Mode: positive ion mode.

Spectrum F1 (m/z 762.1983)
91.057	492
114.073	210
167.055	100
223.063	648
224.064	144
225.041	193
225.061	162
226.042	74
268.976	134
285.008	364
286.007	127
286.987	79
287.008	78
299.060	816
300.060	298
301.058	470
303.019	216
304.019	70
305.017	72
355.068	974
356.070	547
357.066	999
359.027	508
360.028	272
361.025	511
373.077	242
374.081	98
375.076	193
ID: Likely siloxane background ion. Retention 825 s.

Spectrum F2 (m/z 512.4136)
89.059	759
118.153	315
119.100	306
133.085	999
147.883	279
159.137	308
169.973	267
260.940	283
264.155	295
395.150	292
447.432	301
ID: Ion formula probably C26H58NO8+. Retention 665 s.
Structure candidates for C26H54O8 [M+NH4]+, most likely first: Dodecylheptaglycol, CCCCCCCCCCCCOCCOCCOCCOCCOCCOCCOCCO, p=0.33; other, p=0.67
Assigned peaks: 89.059 C4H9O2+; 133.085 C6H13O3+; 159.137 C9H19O2+

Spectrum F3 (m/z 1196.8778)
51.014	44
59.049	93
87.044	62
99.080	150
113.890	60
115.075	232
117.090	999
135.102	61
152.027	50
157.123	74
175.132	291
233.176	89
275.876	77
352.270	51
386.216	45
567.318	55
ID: Likely formula C60H122O21 ([M+NH4]+, ion C60H126NO21+). Retention 649 s.
Structure candidates for C60H122O21 [M+NH4]+, most likely first: CC(O)COC(C)COC(C)COC(C)COC(C)COC(C)COC(C)COC(C)COC(C)COC(C)COC(C)COC(C)COC(C)COC(C)COC(C)COC(C)COC(C)COC(C)COC(C)COC(C)CO, p=0.48; other, p=0.52
Assigned peaks: 59.049 C3H7O+; 87.044 C4H7O2+; 99.080 C6H11O+; 115.075 C6H11O2+; 117.090 C6H13O2+; 135.102 C6H15O3+; 175.132 C9H19O3+; 386.216 C19H32NO7+

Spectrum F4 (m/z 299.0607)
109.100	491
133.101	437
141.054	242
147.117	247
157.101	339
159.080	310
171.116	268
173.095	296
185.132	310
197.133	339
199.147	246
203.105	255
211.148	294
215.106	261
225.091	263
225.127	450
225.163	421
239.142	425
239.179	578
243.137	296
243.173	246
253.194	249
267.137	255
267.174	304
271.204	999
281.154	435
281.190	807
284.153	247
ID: Formula: undetermined. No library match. Retention 620 s.

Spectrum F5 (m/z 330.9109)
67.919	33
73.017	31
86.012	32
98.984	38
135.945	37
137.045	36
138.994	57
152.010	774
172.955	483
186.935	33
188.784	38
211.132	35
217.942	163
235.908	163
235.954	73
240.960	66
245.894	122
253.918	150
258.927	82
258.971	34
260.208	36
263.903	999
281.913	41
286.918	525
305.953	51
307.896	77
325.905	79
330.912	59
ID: Likely inorganic or metal-containing ion. Retention 868 s.

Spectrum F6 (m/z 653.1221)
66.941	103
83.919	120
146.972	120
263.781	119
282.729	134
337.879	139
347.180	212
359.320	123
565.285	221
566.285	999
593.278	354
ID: Likely siloxane background ion. A better scan would help confirm this. Retention 671 s.

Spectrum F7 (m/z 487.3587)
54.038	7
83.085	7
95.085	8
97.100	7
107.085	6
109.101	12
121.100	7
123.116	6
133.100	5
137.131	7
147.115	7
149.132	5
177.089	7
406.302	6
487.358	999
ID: Likely formula C25H52O7 ([M+Na]+, ion C25H52NaO7+). This ion alone may not settle the call. Retention 634 s.
Assigned peaks: 83.085 C6H11+; 95.085 C7H11+; 97.100 C7H13+; 107.085 C8H11+; 109.101 C8H13+; 121.100 C9H13+; 123.116 C9H15+; 133.100 C10H13+; 137.131 C10H17+; 147.115 C11H15+; 149.132 C11H17+; 177.089 C11H13O2+; 487.358 C25H52NaO7+ precursor

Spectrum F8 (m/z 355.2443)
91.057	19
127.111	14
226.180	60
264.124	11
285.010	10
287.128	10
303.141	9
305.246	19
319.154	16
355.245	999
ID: The ion is C18H36NaO5+. This ion alone may not settle the call. Retention 629 s.

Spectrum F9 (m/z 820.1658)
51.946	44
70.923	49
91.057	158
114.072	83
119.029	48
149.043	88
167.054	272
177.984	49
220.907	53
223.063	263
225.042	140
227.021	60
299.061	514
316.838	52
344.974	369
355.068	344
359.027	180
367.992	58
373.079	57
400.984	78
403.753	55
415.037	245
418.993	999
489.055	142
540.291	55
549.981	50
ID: Likely siloxane background ion. Retention 834 s.

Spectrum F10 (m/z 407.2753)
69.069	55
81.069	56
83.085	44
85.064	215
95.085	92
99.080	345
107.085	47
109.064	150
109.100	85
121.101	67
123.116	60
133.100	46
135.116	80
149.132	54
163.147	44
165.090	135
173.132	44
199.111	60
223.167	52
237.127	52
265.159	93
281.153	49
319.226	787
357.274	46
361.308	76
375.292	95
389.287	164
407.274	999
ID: Low-mass fragments fit 173.132 C13H17+, 163.147 C12H19+, 149.132 C11H17+, 135.116 C10H15+, 133.100 C10H13+, 123.116 C9H15+, 121.101 C9H13+, 109.100 C8H13+, 109.064 C7H9O+, 107.085 C8H11+, 99.080 C6H11O+, 95.085 C7H11+, 85.064 C5H9O+, 83.085 C6H11+, 81.069 C6H9+, 69.069 C5H9+. Ranked ion formulas (unconfirmed): C22H40NaO5+, score 0.09. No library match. Retention 643 s.

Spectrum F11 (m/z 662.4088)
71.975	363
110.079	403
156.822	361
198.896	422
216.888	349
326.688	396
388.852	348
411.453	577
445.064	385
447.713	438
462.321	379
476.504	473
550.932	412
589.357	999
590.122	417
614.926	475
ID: The ion is C33H60NO12+. A better scan would help confirm this. Retention 622 s.

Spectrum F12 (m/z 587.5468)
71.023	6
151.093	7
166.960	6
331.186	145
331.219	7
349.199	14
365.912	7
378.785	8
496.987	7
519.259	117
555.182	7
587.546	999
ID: The ion is C36H72N2NaO2+. This ion alone may not settle the call. Retention 816 s.

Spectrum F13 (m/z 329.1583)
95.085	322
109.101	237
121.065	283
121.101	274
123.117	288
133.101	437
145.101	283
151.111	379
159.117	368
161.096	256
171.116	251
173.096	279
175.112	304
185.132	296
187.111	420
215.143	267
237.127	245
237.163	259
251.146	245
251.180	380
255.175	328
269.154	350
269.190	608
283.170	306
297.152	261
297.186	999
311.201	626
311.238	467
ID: Ion formula probably C16H25O7+. Retention 612 s.

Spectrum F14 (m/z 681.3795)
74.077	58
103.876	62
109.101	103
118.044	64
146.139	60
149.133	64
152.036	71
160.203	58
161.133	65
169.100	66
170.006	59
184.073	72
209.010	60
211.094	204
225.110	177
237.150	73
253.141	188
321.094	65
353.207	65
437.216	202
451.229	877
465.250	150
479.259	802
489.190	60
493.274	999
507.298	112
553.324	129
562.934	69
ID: Low-mass fragments fit 169.100 C13H13+, 146.139 C5H16N5+, 109.101 C8H13+. Formula: undetermined. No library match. Retention 631 s.

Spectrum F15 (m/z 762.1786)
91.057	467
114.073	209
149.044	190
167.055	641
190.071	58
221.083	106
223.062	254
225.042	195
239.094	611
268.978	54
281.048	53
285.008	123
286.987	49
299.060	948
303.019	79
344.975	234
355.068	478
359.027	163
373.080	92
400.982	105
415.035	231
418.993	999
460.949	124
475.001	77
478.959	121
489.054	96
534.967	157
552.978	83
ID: Likely siloxane background ion. Retention 726 s.

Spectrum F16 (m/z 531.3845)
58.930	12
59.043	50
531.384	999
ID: The ion is C27H56NaO8+. This ion alone may not settle the call. Retention 633 s.

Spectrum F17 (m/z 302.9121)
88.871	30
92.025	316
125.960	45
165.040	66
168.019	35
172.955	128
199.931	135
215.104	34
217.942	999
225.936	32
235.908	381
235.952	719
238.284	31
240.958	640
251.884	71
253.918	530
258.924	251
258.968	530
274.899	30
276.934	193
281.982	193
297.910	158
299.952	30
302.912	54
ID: Likely inorganic or metal-containing ion. Retention 861 s.

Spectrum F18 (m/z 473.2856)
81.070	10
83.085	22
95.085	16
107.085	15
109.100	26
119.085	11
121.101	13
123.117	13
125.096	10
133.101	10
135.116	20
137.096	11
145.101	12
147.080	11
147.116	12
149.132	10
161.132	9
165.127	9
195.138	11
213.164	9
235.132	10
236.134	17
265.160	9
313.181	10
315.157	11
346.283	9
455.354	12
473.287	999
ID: Ion formula probably C26H42NaO6+. Retention 619 s.
Assigned peaks: 81.070 C6H9+; 83.085 C6H11+; 95.085 C7H11+; 107.085 C8H11+; 109.100 C8H13+; 119.085 C9H11+; 121.101 C9H13+; 123.117 C9H15+; 133.101 C10H13+; 135.116 C10H15+; 137.096 C9H13O+; 145.101 C11H13+; 147.080 C10H11O+; 147.116 C11H15+; 149.132 C11H17+; 161.132 C12H17+; 165.127 C11H17O+; 195.138 C12H19O2+; 235.132 C14H19O3+; 473.287 C26H42NaO6+ precursor

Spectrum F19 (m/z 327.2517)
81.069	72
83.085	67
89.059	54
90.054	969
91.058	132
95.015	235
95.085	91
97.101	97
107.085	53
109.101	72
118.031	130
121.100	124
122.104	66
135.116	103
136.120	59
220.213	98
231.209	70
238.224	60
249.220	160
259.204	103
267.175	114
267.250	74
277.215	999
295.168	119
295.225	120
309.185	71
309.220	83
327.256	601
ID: Losses from the precursor: CH4O to 295.225. Low-mass fragments fit 135.116 C10H15+, 121.100 C9H13+, 109.101 C8H13+, 107.085 C8H11+, 97.101 C7H13+, 95.085 C7H11+, 90.054 C3H8NO2+, 89.059 C4H9O2+, 83.085 C6H11+, 81.069 C6H9+. Formula: undetermined. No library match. Retention 607 s.

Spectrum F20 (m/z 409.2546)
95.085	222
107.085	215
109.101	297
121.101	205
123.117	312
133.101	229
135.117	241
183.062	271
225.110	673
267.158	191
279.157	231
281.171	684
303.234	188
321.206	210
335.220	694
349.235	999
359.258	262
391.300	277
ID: Ion formula probably C21H38NaO6+. This ion alone may not settle the call. Retention 625 s.
Assigned peaks: 95.085 C7H11+; 107.085 C8H11+; 109.101 C8H13+; 121.101 C9H13+; 123.117 C9H15+; 133.101 C10H13+; 135.117 C10H15+; 183.062 C7H12NaO4+; 267.158 C15H23O4+; 281.171 C14H26NaO4+; 335.220 C20H31O4+; 349.235 C21H33O4+

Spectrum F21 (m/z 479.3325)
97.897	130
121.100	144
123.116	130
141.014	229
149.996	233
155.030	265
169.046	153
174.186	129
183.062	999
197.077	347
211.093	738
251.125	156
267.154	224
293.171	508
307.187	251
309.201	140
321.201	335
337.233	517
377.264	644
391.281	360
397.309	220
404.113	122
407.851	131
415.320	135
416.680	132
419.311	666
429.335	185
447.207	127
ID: Ion formula probably C26H48NaO6+. A better scan would help confirm this. Retention 678 s.
Assigned peaks: 121.100 C9H13+; 123.116 C9H15+; 169.046 C6H10NaO4+; 183.062 C7H12NaO4+; 197.077 C8H14NaO4+; 211.093 C9H16NaO4+; 251.125 C12H20NaO4+; 267.154 C13H24NaO4+; 293.171 C15H26NaO4+; 307.187 C16H28NaO4+; 309.201 C16H30NaO4+; 321.201 C17H30NaO4+; 337.233 C18H34NaO4+; 377.264 C21H38NaO4+; 391.281 C24H39O4+; 419.311 C24H44NaO4+

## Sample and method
MS platform: Q Exactive
Study design: Deep (>500 m) Pacific Ocean seawater samples from several sites were analysed for refractory dissolved organic matter by untargeted mass spectrometry. The design is descriptive across sampling sites, with blanks and standards as controls.
Run type: standard
Project: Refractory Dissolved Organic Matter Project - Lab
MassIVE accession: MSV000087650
